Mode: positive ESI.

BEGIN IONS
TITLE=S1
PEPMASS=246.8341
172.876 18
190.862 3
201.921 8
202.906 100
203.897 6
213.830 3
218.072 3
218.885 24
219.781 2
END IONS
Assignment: Reads as inorganic or metal-containing ion. (p = 0.65). RT = 5.2 min

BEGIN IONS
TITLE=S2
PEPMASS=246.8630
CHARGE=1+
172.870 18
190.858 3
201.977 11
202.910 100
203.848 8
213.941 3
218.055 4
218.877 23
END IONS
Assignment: Reads as inorganic or metal-containing ion. (p = 0.65). RT = 5.8 min

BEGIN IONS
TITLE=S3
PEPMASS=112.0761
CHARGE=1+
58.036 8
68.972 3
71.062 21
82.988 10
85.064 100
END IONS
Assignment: Ion formula probably C6H10NO+. (p = 0.83). RT = 16.9 min.
Peak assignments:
85.064: C5H9O+ (HCN lost)

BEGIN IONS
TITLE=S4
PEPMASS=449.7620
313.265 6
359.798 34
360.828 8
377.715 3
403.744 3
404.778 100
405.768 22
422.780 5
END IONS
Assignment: Reads as inorganic or metal-containing ion. (p = 0.65). RT = 18.9 min

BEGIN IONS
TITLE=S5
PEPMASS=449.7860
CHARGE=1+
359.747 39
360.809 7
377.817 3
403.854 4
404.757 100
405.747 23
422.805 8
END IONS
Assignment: Reads as inorganic or metal-containing ion. (p = 0.65). RT = 18.9 min

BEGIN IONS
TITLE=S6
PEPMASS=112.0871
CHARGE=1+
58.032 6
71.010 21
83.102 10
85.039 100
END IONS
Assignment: Ion formula probably C5H10N3+. Some main peaks are unassigned, so the spectrum may be mixed. RT = 20.1 min

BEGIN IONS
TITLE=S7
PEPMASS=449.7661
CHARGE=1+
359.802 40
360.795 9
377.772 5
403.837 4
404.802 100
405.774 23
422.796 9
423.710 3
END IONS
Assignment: Reads as inorganic or metal-containing ion. (p = 0.65). RT = 20.7 min

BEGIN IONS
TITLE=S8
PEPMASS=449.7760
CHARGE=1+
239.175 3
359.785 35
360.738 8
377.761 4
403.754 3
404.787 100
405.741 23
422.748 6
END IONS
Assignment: Reads as inorganic or metal-containing ion. (p = 0.65). RT = 20.9 min

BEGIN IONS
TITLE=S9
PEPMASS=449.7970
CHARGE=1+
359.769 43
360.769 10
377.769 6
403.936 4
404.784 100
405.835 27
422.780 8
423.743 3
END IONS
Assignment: Reads as inorganic or metal-containing ion. (p = 0.65). RT = 20.9 min

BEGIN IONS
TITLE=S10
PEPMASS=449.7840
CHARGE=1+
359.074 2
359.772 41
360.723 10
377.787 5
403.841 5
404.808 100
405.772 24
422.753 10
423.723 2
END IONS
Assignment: Reads as inorganic or metal-containing ion. (p = 0.65). RT = 21.0 min

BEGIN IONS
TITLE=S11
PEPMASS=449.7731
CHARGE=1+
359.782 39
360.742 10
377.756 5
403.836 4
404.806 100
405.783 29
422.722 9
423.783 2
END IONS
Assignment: Reads as inorganic or metal-containing ion. (p = 0.65). RT = 21.2 min

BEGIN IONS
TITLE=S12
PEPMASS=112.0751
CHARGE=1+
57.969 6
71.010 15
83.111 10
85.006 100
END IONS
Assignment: Ion formula probably C6H10NO+. Some main peaks are unassigned, so the spectrum may be mixed. RT = 22.7 min

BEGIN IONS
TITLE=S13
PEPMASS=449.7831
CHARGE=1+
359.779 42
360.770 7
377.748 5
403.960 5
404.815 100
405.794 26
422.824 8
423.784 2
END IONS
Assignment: Reads as inorganic or metal-containing ion. (p = 0.80). RT = 23.5 min

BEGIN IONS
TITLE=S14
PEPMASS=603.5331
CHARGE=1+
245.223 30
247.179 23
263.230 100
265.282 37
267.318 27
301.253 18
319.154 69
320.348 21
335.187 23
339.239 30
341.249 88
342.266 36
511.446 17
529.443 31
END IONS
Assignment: Ion formula probably C39H71O4+. Some main peaks are unassigned, so the spectrum may be mixed. RT = 30.1 min

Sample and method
Mass spectrometer: Orbitrap Fusion
Study design: Culture broth extracts of the dermatophyte Trichophyton erinacei type strain were profiled by LC-MS and molecular networking to detect beta-lactam antibiotics. A pure penicillin G standard was run for comparison.
Run type: standard
Material: penicillin G
Dataset: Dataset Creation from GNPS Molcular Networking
